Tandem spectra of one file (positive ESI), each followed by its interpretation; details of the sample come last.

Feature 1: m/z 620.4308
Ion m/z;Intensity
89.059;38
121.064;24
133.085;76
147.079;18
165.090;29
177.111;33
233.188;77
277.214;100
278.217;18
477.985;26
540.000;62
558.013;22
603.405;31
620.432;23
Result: Ion formula probably C32H62NO10+. This scan alone may not settle the call. Elutes at 11.0 min.

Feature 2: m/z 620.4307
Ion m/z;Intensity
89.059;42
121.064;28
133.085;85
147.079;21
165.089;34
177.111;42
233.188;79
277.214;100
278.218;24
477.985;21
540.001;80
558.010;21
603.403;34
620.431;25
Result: Mass differences fit NH3 to 603.403. Low-mass fragments fit 89.059 C4H9O2+. Commonly read as 89.059 (polyethylene glycol unit), though other structures fit. Formula: undetermined. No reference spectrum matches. Elutes at 11.0 min.

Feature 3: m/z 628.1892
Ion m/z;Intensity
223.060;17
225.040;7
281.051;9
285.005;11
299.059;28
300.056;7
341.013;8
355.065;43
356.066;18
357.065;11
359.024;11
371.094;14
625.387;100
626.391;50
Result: Likely siloxane background ion. This scan alone may not settle the call. Estimated probability 0.88. Elutes at 11.0 min.

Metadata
Instrument: maXis
Study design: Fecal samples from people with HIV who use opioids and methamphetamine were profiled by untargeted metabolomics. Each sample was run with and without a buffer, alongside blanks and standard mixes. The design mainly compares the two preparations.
Method: C18 RP-UHPLC, Bruker maXis Impact
Run type: blank
Dataset: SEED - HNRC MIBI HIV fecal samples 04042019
